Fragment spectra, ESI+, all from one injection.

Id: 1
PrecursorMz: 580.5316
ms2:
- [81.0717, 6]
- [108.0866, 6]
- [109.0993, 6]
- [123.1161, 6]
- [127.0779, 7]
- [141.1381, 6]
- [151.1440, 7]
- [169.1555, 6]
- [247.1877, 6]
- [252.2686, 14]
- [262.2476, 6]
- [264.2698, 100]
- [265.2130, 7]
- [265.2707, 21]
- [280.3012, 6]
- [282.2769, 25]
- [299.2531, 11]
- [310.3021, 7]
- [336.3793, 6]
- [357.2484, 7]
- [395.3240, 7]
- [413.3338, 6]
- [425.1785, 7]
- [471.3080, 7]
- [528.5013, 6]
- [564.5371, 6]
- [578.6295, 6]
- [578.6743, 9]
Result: Peaks explained: 280.3012 C19H38N+, 264.2698 C18H34N+, 252.2686 C17H34N+, 123.1161 C9H15+. Likely the lipid Cer 36:2;O3 (C36H69NO4, [M+H]+). (p = 0.76). Eluted at 7.5 min.

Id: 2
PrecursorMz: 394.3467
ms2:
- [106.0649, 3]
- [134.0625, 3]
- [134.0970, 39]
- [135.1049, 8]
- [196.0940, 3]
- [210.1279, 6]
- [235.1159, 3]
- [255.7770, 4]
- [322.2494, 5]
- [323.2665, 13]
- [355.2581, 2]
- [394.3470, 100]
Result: Peaks explained: 210.1279 C15H16N+, 134.0970 C9H12N+, 106.0649 C7H8N+. [M+H]+ of C28H43N, probably DODPA, CC(C)(C)CC(C)(C)c1ccc(Nc2ccc(C(C)(C)CC(C)(C)C)cc2)cc1. (p = 0.76). Eluted at 7.5 min.
Structure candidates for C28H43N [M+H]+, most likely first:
- DODPA, CC(C)(C)CC(C)(C)c1ccc(Nc2ccc(C(C)(C)CC(C)(C)C)cc2)cc1, p=76%
- other, p=24%

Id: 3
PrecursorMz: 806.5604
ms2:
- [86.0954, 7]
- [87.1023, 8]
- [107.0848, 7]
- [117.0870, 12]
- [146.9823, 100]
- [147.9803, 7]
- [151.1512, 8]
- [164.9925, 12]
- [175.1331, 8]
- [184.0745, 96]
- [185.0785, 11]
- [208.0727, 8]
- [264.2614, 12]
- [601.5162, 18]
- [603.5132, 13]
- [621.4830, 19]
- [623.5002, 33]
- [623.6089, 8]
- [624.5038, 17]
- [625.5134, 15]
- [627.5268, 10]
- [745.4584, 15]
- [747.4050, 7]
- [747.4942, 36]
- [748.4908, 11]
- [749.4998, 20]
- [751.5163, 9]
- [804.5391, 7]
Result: Composition C46H81NO8P+; not identified further. Class: Glycerophospholipids. A better scan would help confirm this. (p = 0.91). Eluted at 6.9 min.

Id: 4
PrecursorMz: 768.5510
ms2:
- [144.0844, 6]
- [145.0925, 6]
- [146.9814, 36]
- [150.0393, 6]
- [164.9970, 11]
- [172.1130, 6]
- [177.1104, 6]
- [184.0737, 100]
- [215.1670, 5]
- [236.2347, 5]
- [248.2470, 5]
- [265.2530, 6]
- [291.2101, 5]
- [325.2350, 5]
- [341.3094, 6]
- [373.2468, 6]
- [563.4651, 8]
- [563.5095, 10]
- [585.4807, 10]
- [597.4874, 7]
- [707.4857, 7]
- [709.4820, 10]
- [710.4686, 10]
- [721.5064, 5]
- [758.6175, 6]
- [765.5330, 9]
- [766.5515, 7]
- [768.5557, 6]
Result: Fragments: 709.4820 C40H70O8P+, 184.0737 C5H15NO4P+. Ion formula probably C43H79NO8P+. Eluted at 6.9 min.

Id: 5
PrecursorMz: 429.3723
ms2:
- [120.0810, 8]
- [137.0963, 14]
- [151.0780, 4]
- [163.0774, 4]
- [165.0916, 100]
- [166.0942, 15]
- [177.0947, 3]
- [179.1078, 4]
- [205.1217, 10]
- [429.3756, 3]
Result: Composition C29H49O2+; not identified further. A better scan would help confirm this. (p = 0.95). Eluted at 6.6 min.

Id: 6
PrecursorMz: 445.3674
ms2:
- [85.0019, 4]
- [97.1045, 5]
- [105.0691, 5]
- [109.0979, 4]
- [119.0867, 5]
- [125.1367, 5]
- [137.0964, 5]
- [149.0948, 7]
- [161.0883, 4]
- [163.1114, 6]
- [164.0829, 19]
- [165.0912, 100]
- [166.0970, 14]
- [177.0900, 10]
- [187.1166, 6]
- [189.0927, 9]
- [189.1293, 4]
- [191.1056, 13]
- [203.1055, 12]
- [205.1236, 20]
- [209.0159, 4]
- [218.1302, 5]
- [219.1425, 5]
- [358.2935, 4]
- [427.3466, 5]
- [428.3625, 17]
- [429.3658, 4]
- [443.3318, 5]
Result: Peaks explained: 205.1236 C13H17O2+, 165.0912 C10H13O2+. Ion formula probably C29H49O3+. Class: Prenol lipids. (p = 0.72). Eluted at 6.7 min.
Structure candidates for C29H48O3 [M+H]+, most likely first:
- Cc1c(C)c2c(c(C)c1O)CC(=O)C(C)(CCCC(C)CCCC(C)CCCC(C)C)O2, p=7%
- Cc1c(C)c2c(c(C)c1O)CCC(C)(CCCC(C)CCCC(C)CCCC1(C)CO1)O2 (in silico), p=6%
- Cc1c(C)c2c(c(C)c1O)CCC(C)(CCCC(C)CCCC(C)CCCC(C)C=O)O2 (in silico), p=5%
- other, p=82%

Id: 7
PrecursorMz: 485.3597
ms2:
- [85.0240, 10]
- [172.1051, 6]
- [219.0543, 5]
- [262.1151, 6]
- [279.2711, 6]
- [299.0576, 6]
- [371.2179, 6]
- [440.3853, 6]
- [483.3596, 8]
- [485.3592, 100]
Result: Ion formula probably C29H50NaO4+. Another ion of the same compound would help confirm this. Eluted at 7.0 min.

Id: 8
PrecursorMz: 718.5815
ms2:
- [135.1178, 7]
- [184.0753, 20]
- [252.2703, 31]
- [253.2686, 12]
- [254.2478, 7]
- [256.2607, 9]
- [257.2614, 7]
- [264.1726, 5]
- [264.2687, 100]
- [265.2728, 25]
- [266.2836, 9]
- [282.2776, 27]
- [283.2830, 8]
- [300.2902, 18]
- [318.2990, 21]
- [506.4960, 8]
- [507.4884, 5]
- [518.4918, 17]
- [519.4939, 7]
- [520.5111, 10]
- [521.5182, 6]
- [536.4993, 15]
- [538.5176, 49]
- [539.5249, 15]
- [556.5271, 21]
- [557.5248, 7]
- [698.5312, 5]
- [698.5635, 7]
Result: Peaks explained: 556.5271 C34H70NO4+, 538.5176 C34H68NO3+, 318.2990 C18H40NO3+, 282.2776 C18H36NO+, 264.2687 C18H34N+, 252.2703 C17H34N+. Likely the lipid HexCer 34:0;O3 (C40H79NO9, [M+H]+). (p = 0.90). Eluted at 7.3 min.

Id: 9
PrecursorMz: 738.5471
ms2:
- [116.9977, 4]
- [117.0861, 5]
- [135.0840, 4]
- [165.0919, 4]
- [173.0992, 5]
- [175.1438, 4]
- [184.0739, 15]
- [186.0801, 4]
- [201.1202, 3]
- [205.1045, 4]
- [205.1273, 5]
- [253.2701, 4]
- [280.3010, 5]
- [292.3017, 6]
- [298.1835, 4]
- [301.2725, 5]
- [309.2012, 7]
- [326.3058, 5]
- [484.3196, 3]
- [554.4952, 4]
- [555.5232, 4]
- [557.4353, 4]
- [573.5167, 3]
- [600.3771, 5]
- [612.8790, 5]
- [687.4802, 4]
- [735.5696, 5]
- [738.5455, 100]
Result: A weak lead: PC O-34:5, C42H76NO7P, [M+H]+. A better scan would help confirm this. (p = 0.69). Eluted at 7.4 min.

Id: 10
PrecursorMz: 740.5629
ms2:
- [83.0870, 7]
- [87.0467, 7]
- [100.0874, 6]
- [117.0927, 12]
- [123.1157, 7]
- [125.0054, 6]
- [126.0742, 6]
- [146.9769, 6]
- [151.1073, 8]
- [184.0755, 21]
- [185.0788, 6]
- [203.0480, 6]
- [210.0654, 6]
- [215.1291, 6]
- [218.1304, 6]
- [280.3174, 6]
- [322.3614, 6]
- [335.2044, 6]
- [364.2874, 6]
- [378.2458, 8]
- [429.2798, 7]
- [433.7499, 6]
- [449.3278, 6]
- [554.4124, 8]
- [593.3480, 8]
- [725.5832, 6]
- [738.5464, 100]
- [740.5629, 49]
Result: Ion formula probably C42H79NO7P+. A better scan would help confirm this. Eluted at 7.3 min.

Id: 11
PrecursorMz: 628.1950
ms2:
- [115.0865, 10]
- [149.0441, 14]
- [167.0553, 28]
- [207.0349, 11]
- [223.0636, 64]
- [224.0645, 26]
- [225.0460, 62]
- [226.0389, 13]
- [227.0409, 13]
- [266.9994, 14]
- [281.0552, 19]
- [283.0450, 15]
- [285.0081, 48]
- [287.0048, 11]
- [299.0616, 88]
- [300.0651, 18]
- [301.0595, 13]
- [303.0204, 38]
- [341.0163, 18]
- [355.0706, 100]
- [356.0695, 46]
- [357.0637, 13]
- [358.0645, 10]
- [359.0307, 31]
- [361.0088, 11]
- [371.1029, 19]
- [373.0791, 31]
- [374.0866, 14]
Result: Reads as siloxane background ion. (p = 0.95). Eluted at 6.7 min.

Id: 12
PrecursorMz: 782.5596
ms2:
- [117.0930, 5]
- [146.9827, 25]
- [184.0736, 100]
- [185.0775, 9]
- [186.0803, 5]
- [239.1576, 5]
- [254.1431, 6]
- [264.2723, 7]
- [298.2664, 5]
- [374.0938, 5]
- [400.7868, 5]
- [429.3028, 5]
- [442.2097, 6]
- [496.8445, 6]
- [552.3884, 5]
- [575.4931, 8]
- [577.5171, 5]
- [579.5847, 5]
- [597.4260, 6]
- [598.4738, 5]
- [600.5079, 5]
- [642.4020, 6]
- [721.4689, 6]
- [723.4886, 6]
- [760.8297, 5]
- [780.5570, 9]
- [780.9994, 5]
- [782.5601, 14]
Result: Likely the lipid PC 36:4 (C44H80NO8P, [M+H]+). A better scan would help confirm this. (p = 0.77). Eluted at 7.5 min.

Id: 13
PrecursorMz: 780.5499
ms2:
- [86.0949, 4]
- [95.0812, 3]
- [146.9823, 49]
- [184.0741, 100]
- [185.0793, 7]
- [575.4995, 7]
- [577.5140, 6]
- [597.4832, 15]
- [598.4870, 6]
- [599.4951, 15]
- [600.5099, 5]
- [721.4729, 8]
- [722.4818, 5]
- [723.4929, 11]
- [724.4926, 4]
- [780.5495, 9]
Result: Fragment formulas: 723.4929 C39H73NaO8P+, 146.9823 C2H5NaO4P+. Ion formula probably C42H80NNaO8P+. (p = 0.62). Eluted at 6.9 min.

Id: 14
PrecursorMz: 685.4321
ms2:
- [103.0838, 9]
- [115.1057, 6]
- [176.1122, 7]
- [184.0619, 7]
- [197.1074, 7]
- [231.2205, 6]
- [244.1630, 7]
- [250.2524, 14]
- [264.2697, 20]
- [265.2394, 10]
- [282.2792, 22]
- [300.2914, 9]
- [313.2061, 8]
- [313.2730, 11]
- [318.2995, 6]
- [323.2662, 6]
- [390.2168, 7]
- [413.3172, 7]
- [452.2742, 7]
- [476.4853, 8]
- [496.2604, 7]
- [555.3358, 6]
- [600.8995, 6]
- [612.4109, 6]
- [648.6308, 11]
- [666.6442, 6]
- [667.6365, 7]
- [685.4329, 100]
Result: Ion formula probably C42H63NaO4P+. Another ion of the same compound would help confirm this. Eluted at 7.2 min.

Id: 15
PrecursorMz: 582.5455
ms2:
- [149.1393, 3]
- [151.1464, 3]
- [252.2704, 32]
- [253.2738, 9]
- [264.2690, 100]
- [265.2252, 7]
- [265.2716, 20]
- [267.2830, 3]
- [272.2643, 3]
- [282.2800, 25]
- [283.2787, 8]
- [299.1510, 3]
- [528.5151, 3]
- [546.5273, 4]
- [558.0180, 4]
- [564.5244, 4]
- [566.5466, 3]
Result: Main product ions: 282.2800 C18H36NO+, 264.2690 C18H34N+, 252.2704 C17H34N+. A weak lead: Cer 36:1;O3, C36H71NO4, [M+H]+. (p = 0.53). Eluted at 7.4 min.

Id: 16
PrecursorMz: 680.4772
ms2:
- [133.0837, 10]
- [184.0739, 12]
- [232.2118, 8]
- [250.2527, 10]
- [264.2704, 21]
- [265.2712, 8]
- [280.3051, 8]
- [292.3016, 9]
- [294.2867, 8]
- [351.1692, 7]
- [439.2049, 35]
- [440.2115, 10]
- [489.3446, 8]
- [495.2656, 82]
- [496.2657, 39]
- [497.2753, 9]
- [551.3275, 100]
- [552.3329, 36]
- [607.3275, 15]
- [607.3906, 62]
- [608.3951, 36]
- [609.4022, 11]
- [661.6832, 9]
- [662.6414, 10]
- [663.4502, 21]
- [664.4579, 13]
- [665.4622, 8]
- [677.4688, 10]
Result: Assigned ions: 607.3906 C38H56O4P+, 551.3275 C34H48O4P+, 495.2656 C30H40O4P+. Ion formula probably C42H67NO4P+. Class: Organic phosphoric acids and derivatives. (p = 0.85). Eluted at 7.4 min.

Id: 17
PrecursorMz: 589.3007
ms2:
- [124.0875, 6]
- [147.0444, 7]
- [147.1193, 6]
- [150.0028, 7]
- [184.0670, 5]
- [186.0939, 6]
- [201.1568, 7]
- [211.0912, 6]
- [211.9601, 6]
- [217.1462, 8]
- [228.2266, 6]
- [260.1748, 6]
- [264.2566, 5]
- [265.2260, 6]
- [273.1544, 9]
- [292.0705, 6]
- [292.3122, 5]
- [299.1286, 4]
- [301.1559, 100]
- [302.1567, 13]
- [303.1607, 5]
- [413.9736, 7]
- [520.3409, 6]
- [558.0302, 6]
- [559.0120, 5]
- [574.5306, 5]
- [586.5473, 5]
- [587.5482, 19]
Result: Ion formula probably C33H41N4O6+. Class: Tetrapyrroles and derivatives. A better scan would help confirm this. (p = 0.72). Eluted at 6.9 min.
Structure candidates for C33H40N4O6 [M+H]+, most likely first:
- CCC1=C(C)C(=Cc2[nH]c(Cc3[nH]c(C=C4NC(=O)C(C)=C4CC)c(C)c3CCC(=O)O)c(CCC(=O)O)c2C)NC1=O, p=18%
- CCC1=C(C)C(Cc2[nH]c(Cc3[nH]c(CC4=NC(=O)C(C)=C4CC)c(C)c3CCC(=O)O)c(CCC(=O)O)c2C)=NC1=O, p=4%
- CCc1c(CC2=NC(=O)C(CCC(=O)O)=C2C)[nH]c(Cc2[nH]c(CC3=NC(=O)C(CCC(=O)O)=C3C)c(C)c2CC)c1C, p=3%
- other, p=75%

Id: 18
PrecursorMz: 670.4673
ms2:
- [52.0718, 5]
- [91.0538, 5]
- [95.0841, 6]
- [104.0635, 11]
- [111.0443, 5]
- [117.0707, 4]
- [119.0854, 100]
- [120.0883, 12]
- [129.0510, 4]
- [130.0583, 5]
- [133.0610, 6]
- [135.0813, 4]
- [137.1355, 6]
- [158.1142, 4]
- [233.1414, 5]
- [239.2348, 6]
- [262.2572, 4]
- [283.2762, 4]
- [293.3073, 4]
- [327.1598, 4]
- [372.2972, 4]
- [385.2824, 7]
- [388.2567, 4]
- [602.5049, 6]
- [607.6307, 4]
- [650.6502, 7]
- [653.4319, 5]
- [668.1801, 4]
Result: Ion formula probably C40H64NO7+. A better scan would help confirm this. (p = 0.72). Eluted at 7.5 min.

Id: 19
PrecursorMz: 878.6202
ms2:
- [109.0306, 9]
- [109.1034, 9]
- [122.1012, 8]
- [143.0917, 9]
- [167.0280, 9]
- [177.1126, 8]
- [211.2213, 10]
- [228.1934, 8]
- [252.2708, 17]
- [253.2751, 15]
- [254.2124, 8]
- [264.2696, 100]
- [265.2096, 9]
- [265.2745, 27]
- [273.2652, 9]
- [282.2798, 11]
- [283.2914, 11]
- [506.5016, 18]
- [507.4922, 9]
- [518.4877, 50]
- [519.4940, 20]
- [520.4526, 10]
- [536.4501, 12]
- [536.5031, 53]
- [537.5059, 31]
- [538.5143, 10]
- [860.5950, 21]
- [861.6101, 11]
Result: A weak lead: Hex2Cer 34:1;O3, C46H87NO14, [M+H]+. A better scan would help confirm this. (p = 0.83). Eluted at 7.0 min.

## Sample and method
Sample origin: Mus musculus
Acquired on: impact
Material: feces
Genotype: ApoE knockout
Title: ApoE-Knockout Mice Hypoxia Antibiotics
Keywords: Fecal, Mouse, Hypoxia
MassIVE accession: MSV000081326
